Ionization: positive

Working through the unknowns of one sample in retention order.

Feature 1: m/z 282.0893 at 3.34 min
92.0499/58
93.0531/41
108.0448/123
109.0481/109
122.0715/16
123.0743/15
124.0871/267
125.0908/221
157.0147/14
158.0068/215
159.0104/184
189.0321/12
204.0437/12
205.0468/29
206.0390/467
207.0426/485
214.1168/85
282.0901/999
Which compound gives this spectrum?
Low-mass fragments fit 124.0871 C6H10N3+, 108.0448 C6H6NO+, 92.0499 C6H6N+. Formula: undetermined. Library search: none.

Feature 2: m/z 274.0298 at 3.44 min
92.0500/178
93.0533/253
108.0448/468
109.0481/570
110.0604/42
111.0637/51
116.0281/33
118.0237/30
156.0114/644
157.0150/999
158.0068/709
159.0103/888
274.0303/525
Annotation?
Low-mass fragments fit 108.0448 C6H6NO+, 92.0500 C6H6N+. Formula: undetermined. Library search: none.

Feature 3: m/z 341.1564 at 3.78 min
95.0469/16 C4H8NaO+
118.8691/17
121.0635/20 C6H10NaO+
123.0418/54 C5H8NaO2+
133.0854/19 C6H13O3+
138.0653/28
177.0891/23 C9H14NaO2+
181.0835/76 C8H14NaO3+
183.0629/293 C7H12NaO4+
191.0698/20
193.1189/22
209.0784/342 C9H14NaO4+
211.7797/21
267.1213/22 C12H20NaO5+ (loss of C3H6O2)
341.1569/999 precursor
What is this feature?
Ion C15H26NaO7+, likely [M+Na]+ of C15H26O7; structure open.

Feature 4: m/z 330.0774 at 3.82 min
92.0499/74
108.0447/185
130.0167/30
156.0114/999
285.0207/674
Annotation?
Losses from the precursor: C2H7N to 285.0207. Formula candidates: C14H18Cl2N3O2+ (100% of fragment height). The first would be C14H17Cl2N3O2 as [M+H]+. Assuming C14H18Cl2N3O2+: assigned ions: 285.0207 C12H11Cl2N2O2+, 108.0447 C6H6NO+, 92.0499 C6H6N+. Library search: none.

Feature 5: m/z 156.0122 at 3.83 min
79.0185/29
80.0499/35
92.0500/650 C6H6N+ (piece *c1ccc(N)cc1)
96.0448/25
108.0448/999 C6H6NO+ (loss of OS)
110.0604/320
113.9638/33
156.0115/102 precursor
Which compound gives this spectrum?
[M+H-H2O]+ of C6H7NO3S, probably Sulfanilic acid, Nc1ccc(S(=O)(=O)O)cc1.
Possible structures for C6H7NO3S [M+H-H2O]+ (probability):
Sulfanilic acid, Nc1ccc(S(=O)(=O)O)cc1: 86%
none of these: 14%

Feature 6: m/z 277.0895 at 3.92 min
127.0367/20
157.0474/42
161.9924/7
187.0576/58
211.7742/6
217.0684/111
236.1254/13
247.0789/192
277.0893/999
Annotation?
Losses from the precursor: CH2O to 247.0789, C2H4O2 to 217.0684. Formula candidates: C15H17O3S+ (62% of fragment height); C9H18NaO8+ (88% of fragment height). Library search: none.

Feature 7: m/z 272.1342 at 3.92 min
75.0448/999 C3H7O2+
84.9607/79
87.0445/52 C4H7O2+
93.0552/807 C3H9O3+
103.0396/157 C4H7O3+
105.0552/134 C4H9O3+
109.0485/61
122.0813/283 C4H12NO3+
123.0829/49
152.0919/131 C5H14NO4+
156.0122/137
157.0151/146
167.1073/124
182.1025/91 C6H16NO5+ (loss of C3H6O3)
192.9106/124
248.9021/78
What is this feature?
Tentative composition C9H22NO8+.

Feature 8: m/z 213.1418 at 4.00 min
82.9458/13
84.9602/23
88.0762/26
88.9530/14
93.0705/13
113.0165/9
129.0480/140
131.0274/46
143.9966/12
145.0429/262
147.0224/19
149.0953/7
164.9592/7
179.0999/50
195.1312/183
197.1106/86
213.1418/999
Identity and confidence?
Losses from the precursor: H2O to 195.1312. Formula: undetermined. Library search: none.

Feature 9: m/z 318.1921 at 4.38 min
95.0859/207 C7H11+
97.0653/999 C6H9O+
99.0445/948 C5H7O2+
101.0603/505 C5H9O2+
109.0650/115 C7H9O+
109.1018/105 C8H13+
111.0444/62 C6H7O2+
113.0597/107 C6H9O2+
115.0757/573 C6H11O2+
123.0805/262 C8H11O+
125.0602/78 C7H9O2+
137.0966/192 C9H13O+
157.0860/482 C8H13O3+
165.0912/90 C10H13O2+
183.1010/86
207.1014/66 C12H15O3+
301.1649/109 C15H25O6+ (loss of NH3)
318.1906/192 precursor
Identity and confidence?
Ion C15H28NO6+, likely [M+NH4]+ of C15H24O6; structure open.
Possible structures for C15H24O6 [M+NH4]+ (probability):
CC=COC1C(C2COC(C)(C)O2)OC2OC(C)(C)OC21: 11%
none of these: 89%

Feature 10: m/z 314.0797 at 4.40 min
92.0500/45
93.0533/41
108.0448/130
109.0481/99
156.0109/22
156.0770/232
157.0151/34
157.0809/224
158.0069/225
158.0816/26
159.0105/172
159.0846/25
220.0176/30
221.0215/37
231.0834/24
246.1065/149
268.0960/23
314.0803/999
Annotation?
Low-mass fragments fit 156.0770 C6H10N3O2+, 108.0448 C6H6NO+, 92.0500 C6H6N+. Formula: undetermined. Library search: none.

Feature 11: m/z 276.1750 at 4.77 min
79.0547/8
84.0814/119 C5H10N+
85.0358/7
97.0654/46
105.0700/10
115.0544/27 C9H7+
117.0700/23 C9H9+
153.0702/20 C12H9+
191.0856/128 C15H11+ (loss of C5H11N)
203.0863/14 C16H11+ (piece *C=C1c2ccccc2C=Cc2ccccc21)
205.1013/107 C16H13+ (piece *C=C1c2ccccc2C=Cc2ccccc21)
215.0854/64
216.0582/6
216.0933/238 C17H12+•
229.1012/31
231.1168/280 C18H15+ (loss of C2H7N)
233.1329/28 C18H17+ (loss of C2H5N)
276.1746/999 precursor
What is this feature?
[M+H]+ of C20H21N, probably cyclobenzaprine, CN(C)CCC=C1c2ccccc2C=Cc2ccccc21. Class: Dibenzocycloheptenes.
Possible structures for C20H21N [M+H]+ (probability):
cyclobenzaprine, CN(C)CCC=C1c2ccccc2C=Cc2ccccc21: 74%
none of these: 26%

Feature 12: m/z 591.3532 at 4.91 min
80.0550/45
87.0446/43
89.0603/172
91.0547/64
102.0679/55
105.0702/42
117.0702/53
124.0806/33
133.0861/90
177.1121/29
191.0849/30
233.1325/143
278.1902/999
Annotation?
Low-mass fragments fit 117.0702 C9H9+, 91.0547 C7H7+, 89.0603 C4H9O2+. Formula: undetermined. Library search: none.

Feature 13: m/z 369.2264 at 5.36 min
87.0446/521 C4H7O2+
89.0603/33
121.0651/508 C8H9O+
123.0417/31
133.0860/38
163.0754/152 C10H11O2+
177.1274/696 C12H17O+ (piece *Cc1cc(C)c(O)c(C(C)(C)C)c1)
207.1016/999 C12H15O3+
263.1642/150 C16H23O3+ (piece *CCOC(=O)CCc1cc(C)c(O)c(C(C)(C)C)c1)
313.1639/28
Which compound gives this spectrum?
[M+H]+ of C20H32O6, probably Cc1cc(CCC(=O)OCCOCCOCCO)cc(C(C)(C)C)c1O. Class: Benzene and substituted derivatives.
Possible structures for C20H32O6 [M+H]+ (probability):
Cc1cc(CCC(=O)OCCOCCOCCO)cc(C(C)(C)C)c1O: 72%
none of these: 28%

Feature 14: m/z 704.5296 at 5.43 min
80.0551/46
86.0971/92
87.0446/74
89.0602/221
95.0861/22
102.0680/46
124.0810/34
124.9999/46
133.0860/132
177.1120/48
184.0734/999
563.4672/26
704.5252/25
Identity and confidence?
Low-mass fragments fit 89.0602 C4H9O2+, 87.0446 C4H7O2+, 86.0971 C5H12N+. Formula: undetermined. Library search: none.

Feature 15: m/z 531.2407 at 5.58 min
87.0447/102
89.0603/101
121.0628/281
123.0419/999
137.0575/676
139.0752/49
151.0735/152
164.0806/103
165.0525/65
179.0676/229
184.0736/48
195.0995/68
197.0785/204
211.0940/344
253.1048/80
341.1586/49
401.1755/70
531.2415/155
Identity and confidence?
Low-mass fragments fit 89.0603 C4H9O2+, 87.0447 C4H7O2+. Formula candidates: C23H40NaO12+ (94% of fragment height). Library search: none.
